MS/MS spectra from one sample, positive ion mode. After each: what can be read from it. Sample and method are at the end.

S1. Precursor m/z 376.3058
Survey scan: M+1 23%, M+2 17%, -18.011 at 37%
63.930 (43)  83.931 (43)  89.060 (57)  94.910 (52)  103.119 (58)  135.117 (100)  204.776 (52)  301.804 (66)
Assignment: Ion formula probably C20H42NO5+. This scan alone may not settle the call. Much of the strong signal is not assigned to this ion. tR 0.9 min. CE 40.

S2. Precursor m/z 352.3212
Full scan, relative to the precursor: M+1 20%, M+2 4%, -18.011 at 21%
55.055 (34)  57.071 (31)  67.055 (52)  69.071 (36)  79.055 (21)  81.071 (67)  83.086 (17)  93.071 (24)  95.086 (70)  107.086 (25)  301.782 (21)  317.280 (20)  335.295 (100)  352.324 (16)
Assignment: Composition C22H42NO2+; not identified further. tR 0.9 min. CE 40.

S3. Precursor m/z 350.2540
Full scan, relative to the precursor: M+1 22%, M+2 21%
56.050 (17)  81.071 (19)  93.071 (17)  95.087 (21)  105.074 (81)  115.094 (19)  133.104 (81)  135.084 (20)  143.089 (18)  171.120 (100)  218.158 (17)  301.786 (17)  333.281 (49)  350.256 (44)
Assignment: Fragments with one fitting formula: 95.087 C7H11+, 81.071 C6H9+. tR 1.0 min. CE 40.

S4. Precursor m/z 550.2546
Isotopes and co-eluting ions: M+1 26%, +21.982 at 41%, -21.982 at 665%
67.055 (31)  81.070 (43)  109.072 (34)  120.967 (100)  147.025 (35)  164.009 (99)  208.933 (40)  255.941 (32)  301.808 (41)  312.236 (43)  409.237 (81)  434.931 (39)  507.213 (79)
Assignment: Neutral losses: C2H8NO4P to 409.237. C26H42NNaO8P+; most likely C26H42NO8P as [M+Na]+. No structure assigned. This ion alone may not settle the call. tR 1.0 min. CE 40.

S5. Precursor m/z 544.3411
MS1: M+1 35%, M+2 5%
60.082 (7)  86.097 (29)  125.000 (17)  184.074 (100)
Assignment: Likely the lipid LPC 20:4 (C28H50NO7P, [M+H]+). tR 1.1 min. CE 40.

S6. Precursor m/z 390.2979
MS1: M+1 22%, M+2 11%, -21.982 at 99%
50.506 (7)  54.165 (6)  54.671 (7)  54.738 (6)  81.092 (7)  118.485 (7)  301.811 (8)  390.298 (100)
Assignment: Ion formula probably C22H41NNaO3+. This ion alone may not settle the call. tR 1.0 min. CE 40.

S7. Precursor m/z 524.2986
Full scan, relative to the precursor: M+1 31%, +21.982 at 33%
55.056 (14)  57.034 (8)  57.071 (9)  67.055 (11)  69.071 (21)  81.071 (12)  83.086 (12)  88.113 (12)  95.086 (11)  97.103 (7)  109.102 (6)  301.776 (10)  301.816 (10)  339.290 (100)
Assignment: Composition C24H47NO9P+; not identified further. tR 1.1 min. CE 40.

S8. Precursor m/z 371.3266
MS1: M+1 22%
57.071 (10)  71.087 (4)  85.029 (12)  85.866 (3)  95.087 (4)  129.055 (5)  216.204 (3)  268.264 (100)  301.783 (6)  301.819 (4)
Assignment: Composition C21H43N2O3+; not identified further. tR 0.9 min. CE 40.

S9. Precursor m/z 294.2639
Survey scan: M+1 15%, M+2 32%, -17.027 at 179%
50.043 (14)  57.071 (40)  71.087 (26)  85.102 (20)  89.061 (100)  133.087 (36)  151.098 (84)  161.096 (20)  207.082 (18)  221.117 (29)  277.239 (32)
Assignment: Neutral losses: NH3 to 277.239. [M+NH4]+ of C15H32O4; best candidate, uncertain: 2-[2-(2-nonoxyethoxy)ethoxy]ethanol, CCCCCCCCCOCCOCCOCCO. tR 1.1 min. CE 40.
Candidates for C15H32O4 [M+NH4]+, with the chance of each: 2-[2-(2-nonoxyethoxy)ethoxy]ethanol, CCCCCCCCCOCCOCCOCCO, p=0.51; 2-[2-[2-(7-methyloctoxy)ethoxy]ethoxy]ethanol, CC(C)CCCCCCOCCOCCOCCO, p=0.03; other, p=0.46

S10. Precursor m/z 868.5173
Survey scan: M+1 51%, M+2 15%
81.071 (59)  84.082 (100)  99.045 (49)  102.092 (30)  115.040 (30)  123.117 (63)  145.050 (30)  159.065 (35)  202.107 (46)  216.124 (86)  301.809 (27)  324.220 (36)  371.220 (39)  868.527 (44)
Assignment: Fragments with one fitting formula: 123.117 C9H15+, 115.040 C5H7O3+, 102.092 C5H12NO+, 99.045 C5H7O2+, 84.082 C5H10N+, 81.071 C6H9+. Often a marker: 84.082 (lysine or pipecolate immonium); isomers are possible. tR 1.1 min. CE 40.

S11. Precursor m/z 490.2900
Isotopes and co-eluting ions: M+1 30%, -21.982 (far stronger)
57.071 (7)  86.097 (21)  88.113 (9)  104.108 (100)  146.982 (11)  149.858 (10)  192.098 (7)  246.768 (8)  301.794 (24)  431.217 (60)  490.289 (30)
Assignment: Likely the lipid LPC 14:0 (C22H46NO7P, [M+Na]+). This ion alone may not settle the call. tR 1.0 min. CE 40.

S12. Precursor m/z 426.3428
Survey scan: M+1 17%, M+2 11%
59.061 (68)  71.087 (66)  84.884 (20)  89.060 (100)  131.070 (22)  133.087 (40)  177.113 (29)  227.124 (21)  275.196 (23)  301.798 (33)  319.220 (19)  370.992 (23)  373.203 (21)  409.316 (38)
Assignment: Ion formula probably C21H48NO7+. The call may need more than this one scan. tR 1.1 min. CE 40.

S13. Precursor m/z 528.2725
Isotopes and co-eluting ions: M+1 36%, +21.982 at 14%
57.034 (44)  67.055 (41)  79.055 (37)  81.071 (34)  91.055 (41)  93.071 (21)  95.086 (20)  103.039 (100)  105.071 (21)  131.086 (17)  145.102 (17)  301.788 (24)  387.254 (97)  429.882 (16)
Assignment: C26H43NO8P+; most likely C26H42NO8P as [M+H]+. No structure assigned. Likely class: Glycerophospholipids. tR 1.0 min. CE 40.

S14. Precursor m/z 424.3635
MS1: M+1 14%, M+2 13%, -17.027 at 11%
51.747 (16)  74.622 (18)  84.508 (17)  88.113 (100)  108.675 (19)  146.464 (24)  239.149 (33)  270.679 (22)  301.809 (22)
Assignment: Composition C22H50NO6+; not identified further. This scan alone may not settle the call. Much of the strong signal is not assigned to this ion. tR 1.0 min. CE 40.

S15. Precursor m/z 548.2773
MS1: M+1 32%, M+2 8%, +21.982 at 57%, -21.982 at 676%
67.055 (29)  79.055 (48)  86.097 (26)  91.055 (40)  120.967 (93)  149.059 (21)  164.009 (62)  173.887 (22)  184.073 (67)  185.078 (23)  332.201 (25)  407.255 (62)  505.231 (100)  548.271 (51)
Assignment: Fragments with one fitting formula: 91.055 C7H7+, 86.097 C5H12N+, 79.055 C6H7+, 67.055 C5H7+. Often a marker: 91.055 (benzyl or tropylium); isomers are possible. tR 1.1 min. CE 40.

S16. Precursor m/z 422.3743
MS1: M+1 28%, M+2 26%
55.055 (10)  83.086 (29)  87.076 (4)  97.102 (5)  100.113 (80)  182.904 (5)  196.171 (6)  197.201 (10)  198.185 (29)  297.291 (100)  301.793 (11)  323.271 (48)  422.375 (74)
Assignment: C25H48N3O2+; most likely C25H47N3O2 as [M+H]+. No structure assigned. tR 1.1 min. CE 40.
Candidates for C25H47N3O2 [M+H]+, with the chance of each: O=C(CCCCCCCCCCCNC(=O)NC1CCCCC1)NC1CCCCC1 (in silico), p=0.23; other, p=0.77

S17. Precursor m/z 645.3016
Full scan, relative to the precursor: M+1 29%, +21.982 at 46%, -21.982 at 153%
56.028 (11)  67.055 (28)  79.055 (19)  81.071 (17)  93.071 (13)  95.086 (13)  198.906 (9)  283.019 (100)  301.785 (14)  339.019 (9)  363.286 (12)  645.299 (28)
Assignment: Composition C29H51NaO12P+; not identified further. This ion alone may not settle the call. tR 1.1 min. CE 40.

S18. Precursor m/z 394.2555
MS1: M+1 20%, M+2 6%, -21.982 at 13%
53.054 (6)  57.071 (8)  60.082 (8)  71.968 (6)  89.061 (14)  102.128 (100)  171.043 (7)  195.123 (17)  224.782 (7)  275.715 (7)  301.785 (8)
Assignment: Fragments with one fitting formula: 102.128 C6H16N+, 89.061 C4H9O2+. Ranked ion formulas (unconfirmed): C20H37NNaO5+, score 0.10. tR 0.9 min. CE 40.

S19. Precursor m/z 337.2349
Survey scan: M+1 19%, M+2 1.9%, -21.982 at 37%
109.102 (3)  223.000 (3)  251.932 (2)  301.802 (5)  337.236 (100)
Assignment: Ion formula probably C18H34NaO4+. This ion alone may not settle the call. tR 0.9 min. CE 40.

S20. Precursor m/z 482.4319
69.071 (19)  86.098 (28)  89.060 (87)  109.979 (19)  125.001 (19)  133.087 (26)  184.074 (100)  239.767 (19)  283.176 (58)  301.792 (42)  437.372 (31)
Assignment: Fragments with one fitting formula: 133.087 C6H13O3+, 89.060 C4H9O2+, 86.098 C5H12N+, 69.071 C5H9+. Often a marker: 133.087 (polyethylene glycol unit), 89.060 (polyethylene glycol unit); isomers are possible. The spectrum may be mixed. tR 1.1 min. CE 40.

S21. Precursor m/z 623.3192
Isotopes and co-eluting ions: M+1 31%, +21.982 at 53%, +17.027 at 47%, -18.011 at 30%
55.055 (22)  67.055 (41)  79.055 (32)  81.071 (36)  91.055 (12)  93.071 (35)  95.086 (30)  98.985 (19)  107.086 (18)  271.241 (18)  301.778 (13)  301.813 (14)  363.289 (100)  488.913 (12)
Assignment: Composition C29H52O12P+; not identified further. Likely class: Glycerophospholipids. tR 1.1 min. CE 40.

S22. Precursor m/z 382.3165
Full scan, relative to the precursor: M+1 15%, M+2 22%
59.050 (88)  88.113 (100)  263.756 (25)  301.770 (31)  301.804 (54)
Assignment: Ion formula probably C19H44NO6+. This scan alone may not settle the call. tR 1.0 min. CE 40.

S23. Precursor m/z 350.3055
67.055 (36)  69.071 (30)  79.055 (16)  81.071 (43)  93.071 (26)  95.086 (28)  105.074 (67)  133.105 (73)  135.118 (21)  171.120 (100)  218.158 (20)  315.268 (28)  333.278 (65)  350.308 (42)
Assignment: Composition C22H40NO2+; not identified further. The spectrum may be mixed. tR 0.9 min. CE 40.

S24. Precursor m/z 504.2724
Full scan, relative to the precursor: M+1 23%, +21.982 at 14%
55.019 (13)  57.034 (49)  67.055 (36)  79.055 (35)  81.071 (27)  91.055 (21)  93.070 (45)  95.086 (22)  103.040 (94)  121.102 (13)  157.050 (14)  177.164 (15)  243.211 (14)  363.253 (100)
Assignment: Composition C24H43NO8P+; not identified further. tR 1.1 min. CE 40.

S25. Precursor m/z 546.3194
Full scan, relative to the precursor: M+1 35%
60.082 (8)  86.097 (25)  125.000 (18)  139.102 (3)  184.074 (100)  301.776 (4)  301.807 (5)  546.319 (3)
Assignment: Ion formula probably C27H49NO8P+. tR 1.1 min. CE 40.

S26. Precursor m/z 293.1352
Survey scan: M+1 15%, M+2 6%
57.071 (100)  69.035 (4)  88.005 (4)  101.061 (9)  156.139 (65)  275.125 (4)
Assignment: Fragments with one fitting formula: 101.061 C5H9O2+, 57.071 C4H9+. tR 0.9 min. CE 40.

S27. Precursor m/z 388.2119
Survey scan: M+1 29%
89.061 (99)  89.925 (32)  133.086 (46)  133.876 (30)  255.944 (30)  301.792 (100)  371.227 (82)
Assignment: Ion formula probably C22H30NO5+. This scan alone may not settle the call. Much of the strong signal is not assigned to this ion. tR 1.1 min. CE 40.

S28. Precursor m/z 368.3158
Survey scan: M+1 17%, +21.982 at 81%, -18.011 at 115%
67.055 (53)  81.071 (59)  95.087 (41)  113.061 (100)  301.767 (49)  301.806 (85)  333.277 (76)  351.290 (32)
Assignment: Ion formula probably C22H42NO3+. tR 1.0 min. CE 40.

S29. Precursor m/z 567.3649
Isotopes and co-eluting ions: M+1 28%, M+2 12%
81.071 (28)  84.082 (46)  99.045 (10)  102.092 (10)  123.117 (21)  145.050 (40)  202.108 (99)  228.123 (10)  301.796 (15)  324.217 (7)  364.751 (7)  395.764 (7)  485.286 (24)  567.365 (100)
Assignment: C30H51N2O8+; most likely C30H50N2O8 as [M+H]+. No structure assigned. tR 1.0 min. CE 40.

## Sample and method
Species: Homo sapiens; Rickettsia parkeri
Instrument: Thermo Q Exactive HF hybrid Orbitrap
Study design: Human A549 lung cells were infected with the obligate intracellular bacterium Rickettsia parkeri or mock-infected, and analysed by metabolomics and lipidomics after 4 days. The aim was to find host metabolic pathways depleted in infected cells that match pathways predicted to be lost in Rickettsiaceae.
Sample metadata: time: 4 days; strain: A549; treatment: Rickettsia parkeri infection; material: A549 cells
Data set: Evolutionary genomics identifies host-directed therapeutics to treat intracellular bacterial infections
